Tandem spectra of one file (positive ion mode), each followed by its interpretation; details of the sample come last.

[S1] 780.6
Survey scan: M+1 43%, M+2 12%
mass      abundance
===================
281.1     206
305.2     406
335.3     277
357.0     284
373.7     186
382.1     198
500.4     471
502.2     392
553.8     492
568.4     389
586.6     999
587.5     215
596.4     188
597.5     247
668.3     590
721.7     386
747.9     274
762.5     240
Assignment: Tentative composition C44H79NO8P+. The call may need more than this one scan. Eluted at 50.2 min. Energy setting: 35.

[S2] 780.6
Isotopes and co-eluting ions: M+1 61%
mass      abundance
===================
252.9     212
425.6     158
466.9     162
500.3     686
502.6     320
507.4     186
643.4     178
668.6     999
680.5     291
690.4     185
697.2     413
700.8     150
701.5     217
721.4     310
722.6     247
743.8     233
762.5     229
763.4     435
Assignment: Tentative composition C44H79NO8P+. The call may need more than this one scan. Eluted at 51.0 min. Energy setting: 35.

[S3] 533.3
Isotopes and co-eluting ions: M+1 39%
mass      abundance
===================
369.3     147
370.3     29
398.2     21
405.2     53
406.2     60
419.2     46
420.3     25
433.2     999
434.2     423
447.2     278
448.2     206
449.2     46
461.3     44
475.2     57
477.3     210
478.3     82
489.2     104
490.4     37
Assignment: Tentative composition C35H37N2O3+. The call may need more than this one scan. Eluted at 51.1 min. Energy setting: 35.
Chance of each structure for C35H36N2O3 [M+H]+: 2-Anilino-3-methyl-6-(dibutylamino)fluoran, CCCCN(CCCC)c1ccc2c(c1)Oc1cc(C)c(Nc3ccccc3)cc1C21OC(=O)c2ccccc21, p=0.44; not listed, p=0.56

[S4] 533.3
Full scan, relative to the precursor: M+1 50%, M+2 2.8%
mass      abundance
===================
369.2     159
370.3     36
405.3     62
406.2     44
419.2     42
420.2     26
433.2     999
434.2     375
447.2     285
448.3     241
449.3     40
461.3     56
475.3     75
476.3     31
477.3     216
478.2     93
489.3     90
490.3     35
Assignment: Tentative composition C35H37N2O3+. The call may need more than this one scan. Eluted at 51.1 min. Energy setting: 35.
Chance of each structure for C35H36N2O3 [M+H]+: 2-Anilino-3-methyl-6-(dibutylamino)fluoran, CCCCN(CCCC)c1ccc2c(c1)Oc1cc(C)c(Nc3ccccc3)cc1C21OC(=O)c2ccccc21, p=0.44; not listed, p=0.56

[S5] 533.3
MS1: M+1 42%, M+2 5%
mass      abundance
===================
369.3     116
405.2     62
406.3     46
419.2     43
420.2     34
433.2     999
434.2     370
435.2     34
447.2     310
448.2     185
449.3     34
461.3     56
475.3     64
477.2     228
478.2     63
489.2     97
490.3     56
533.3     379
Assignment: Tentative composition C35H37N2O3+. The call may need more than this one scan. Eluted at 51.2 min. Energy setting: 35.
Chance of each structure for C35H36N2O3 [M+H]+: 2-Anilino-3-methyl-6-(dibutylamino)fluoran, CCCCN(CCCC)c1ccc2c(c1)Oc1cc(C)c(Nc3ccccc3)cc1C21OC(=O)c2ccccc21, p=0.44; not listed, p=0.56

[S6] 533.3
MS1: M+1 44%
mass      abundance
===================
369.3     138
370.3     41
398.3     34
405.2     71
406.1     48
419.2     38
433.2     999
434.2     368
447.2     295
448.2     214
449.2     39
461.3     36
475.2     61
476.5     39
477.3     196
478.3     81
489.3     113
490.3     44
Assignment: Tentative composition C35H37N2O3+. The call may need more than this one scan. Eluted at 51.2 min. Energy setting: 35.
Chance of each structure for C35H36N2O3 [M+H]+: 2-Anilino-3-methyl-6-(dibutylamino)fluoran, CCCCN(CCCC)c1ccc2c(c1)Oc1cc(C)c(Nc3ccccc3)cc1C21OC(=O)c2ccccc21, p=0.44; not listed, p=0.56

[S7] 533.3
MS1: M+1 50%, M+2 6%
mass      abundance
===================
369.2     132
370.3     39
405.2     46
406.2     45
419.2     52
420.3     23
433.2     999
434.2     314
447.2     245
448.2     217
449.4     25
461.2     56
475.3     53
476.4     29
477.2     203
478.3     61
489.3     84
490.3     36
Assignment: Tentative composition C35H37N2O3+. The call may need more than this one scan. Eluted at 51.2 min. Energy setting: 35.
Chance of each structure for C35H36N2O3 [M+H]+: 2-Anilino-3-methyl-6-(dibutylamino)fluoran, CCCCN(CCCC)c1ccc2c(c1)Oc1cc(C)c(Nc3ccccc3)cc1C21OC(=O)c2ccccc21, p=0.44; not listed, p=0.56

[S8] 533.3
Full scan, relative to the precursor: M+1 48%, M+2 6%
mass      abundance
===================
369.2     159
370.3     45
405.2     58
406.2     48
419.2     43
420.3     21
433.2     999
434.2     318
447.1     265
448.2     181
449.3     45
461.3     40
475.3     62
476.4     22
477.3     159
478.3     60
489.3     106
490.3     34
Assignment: Tentative composition C35H37N2O3+. The call may need more than this one scan. Eluted at 51.3 min. Energy setting: 35.
Chance of each structure for C35H36N2O3 [M+H]+: 2-Anilino-3-methyl-6-(dibutylamino)fluoran, CCCCN(CCCC)c1ccc2c(c1)Oc1cc(C)c(Nc3ccccc3)cc1C21OC(=O)c2ccccc21, p=0.44; not listed, p=0.56

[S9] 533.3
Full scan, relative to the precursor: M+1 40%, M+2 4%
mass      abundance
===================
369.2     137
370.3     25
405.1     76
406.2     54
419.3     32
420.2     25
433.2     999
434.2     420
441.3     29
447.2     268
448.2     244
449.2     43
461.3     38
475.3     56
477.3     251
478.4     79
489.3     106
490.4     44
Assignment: Tentative composition C35H37N2O3+. The call may need more than this one scan. Eluted at 51.3 min. Energy setting: 35.

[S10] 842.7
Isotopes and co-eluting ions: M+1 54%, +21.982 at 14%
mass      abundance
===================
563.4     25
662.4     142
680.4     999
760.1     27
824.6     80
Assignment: Tentative composition C48H92NO10+. The call may need more than this one scan. Eluted at 52.2 min. Energy setting: 35.

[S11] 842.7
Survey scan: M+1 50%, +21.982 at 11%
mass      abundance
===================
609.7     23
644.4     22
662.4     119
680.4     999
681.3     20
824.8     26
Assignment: Tentative composition C48H92NO10+. The call may need more than this one scan. Eluted at 52.3 min. Energy setting: 35.

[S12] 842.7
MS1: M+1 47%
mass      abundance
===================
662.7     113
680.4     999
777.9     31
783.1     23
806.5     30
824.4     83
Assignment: Tentative composition C48H92NO10+. The call may need more than this one scan. Eluted at 52.5 min. Energy setting: 35.

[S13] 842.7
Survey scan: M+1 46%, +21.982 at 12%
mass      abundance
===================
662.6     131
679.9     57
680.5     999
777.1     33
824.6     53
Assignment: Tentative composition C48H92NO10+. The call may need more than this one scan. Eluted at 52.6 min. Energy setting: 35.

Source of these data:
Species named by the depositors: Brassica oleracea var. capitata
Acquired on: LTQ-FT (Thermo Fisher Scientific)
Run details: tissue: leaf; treatment: 6t compost; cultivar: YR Seisyun; organism: Brassica oleracea var. capitata
Title: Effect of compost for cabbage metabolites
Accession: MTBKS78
